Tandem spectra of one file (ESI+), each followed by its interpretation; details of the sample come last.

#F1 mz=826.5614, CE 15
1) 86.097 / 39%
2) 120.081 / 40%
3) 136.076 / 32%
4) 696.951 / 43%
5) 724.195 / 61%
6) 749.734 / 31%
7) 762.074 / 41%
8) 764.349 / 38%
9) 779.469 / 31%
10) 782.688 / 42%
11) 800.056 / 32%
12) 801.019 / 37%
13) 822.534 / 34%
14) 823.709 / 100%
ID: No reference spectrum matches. No confident formula. The spectrum may be mixed. Observed at 8.6 min.

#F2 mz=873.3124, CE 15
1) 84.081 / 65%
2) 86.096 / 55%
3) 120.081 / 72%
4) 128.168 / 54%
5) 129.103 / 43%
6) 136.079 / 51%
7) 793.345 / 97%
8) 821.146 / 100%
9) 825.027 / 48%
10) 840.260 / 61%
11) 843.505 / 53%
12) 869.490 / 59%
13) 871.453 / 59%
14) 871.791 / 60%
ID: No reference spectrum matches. No confident formula. The spectrum may be mixed. Observed at 8.6 min.

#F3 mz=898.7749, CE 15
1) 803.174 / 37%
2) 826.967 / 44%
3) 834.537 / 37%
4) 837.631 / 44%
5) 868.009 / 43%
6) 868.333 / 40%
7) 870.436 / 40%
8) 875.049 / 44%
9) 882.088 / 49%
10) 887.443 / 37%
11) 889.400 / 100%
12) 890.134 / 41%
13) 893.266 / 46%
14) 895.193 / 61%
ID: Tentative composition C57H102NO6+. The selected precursor is its M+2 isotope peak. The spectrum may be mixed. Observed at 8.7 min.

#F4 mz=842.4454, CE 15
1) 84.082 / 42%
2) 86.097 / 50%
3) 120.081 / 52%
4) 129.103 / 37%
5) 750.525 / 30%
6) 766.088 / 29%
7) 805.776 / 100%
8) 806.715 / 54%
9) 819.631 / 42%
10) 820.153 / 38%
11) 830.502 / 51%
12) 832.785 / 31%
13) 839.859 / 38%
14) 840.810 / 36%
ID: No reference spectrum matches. No confident formula. The spectrum may be mixed. Observed at 8.8 min.

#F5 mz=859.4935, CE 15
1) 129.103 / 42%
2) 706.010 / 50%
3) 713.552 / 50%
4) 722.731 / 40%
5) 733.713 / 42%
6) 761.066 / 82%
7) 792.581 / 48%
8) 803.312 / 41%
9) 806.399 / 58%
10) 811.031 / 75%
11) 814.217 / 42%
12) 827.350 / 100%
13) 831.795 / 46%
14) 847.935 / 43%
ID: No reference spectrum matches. No confident formula. The spectrum may be mixed. Observed at 8.8 min.

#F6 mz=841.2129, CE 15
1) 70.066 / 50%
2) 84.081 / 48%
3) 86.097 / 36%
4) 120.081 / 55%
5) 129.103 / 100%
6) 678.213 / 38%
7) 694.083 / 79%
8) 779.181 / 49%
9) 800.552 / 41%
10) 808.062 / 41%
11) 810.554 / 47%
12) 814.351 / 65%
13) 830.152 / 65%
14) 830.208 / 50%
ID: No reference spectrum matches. No confident formula. The spectrum may be mixed. Observed at 8.7 min.

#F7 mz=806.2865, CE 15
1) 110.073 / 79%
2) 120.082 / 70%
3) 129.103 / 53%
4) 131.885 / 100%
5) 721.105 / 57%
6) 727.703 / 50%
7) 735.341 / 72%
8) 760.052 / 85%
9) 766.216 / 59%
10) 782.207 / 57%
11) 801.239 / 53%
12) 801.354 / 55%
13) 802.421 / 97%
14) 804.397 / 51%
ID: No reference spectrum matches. No confident formula. The spectrum may be mixed. Observed at 8.7 min.

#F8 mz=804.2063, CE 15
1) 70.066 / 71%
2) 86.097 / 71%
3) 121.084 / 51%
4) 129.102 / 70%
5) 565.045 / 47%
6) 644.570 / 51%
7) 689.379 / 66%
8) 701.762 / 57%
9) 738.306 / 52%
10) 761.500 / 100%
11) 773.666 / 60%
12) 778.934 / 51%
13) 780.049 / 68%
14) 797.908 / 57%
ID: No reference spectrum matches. No confident formula. The spectrum may be mixed. Observed at 8.6 min.

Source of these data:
Mass spectrometer: Waters SYNAPT G2-S
